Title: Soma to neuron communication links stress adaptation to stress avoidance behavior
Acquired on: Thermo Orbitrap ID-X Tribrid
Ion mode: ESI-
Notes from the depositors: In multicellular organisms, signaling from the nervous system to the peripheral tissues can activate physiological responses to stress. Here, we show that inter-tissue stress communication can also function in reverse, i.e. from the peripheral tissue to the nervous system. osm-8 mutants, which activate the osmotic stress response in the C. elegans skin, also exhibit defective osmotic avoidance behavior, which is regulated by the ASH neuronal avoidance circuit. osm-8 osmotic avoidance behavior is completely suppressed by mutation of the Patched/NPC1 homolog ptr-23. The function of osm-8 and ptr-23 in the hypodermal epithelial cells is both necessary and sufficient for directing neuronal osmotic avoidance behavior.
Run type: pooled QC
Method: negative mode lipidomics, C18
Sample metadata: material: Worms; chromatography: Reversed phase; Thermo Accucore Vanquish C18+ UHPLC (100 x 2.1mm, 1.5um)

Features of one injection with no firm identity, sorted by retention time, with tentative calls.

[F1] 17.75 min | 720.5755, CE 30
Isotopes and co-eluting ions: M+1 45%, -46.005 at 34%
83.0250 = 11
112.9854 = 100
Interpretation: Composition C41H77F3NO5-; not identified further. This ion alone may not settle the call. Confidence 0.98.
Peak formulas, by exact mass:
112.9854: C2F3O2-

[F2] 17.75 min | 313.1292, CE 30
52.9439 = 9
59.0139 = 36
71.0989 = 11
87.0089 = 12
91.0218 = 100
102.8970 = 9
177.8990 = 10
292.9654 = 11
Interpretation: Ion formula probably C15H21O7-. This ion alone may not settle the call. Much of the strong signal is not assigned to this ion. The spectrum may be mixed.

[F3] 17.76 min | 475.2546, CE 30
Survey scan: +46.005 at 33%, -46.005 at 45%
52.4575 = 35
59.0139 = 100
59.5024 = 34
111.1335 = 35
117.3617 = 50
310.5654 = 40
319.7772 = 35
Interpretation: Ion formula probably C23H39O10-. This ion alone may not settle the call. Much of the strong signal is not assigned to this ion.

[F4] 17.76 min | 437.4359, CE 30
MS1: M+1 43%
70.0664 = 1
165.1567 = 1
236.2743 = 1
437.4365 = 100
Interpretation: Ion formula probably C29H57O2-. This scan alone may not settle the call.

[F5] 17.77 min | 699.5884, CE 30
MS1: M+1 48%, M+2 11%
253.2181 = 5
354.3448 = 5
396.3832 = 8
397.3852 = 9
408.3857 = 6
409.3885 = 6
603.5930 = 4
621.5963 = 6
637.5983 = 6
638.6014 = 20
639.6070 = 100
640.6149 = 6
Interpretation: Likely inorganic or metal-containing ion. This scan alone may not settle the call. Confidence 0.78.

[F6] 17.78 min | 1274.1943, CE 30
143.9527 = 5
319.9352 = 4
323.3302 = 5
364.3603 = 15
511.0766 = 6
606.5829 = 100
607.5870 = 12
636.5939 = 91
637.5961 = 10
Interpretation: Ion formula probably C80H157N2O8-. Much of the strong signal is not assigned to this ion.

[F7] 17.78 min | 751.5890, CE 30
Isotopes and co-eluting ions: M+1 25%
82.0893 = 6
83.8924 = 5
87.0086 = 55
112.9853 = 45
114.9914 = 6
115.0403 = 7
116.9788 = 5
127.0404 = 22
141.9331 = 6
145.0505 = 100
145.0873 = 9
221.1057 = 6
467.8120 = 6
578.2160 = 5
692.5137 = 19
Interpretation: No annotation.

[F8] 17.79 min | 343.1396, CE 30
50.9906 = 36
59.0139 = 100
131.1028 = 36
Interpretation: Ion formula probably C16H23O8-. Confidence 0.64. The spectrum may be mixed.
Peak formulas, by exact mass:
59.0139: C2H3O2-
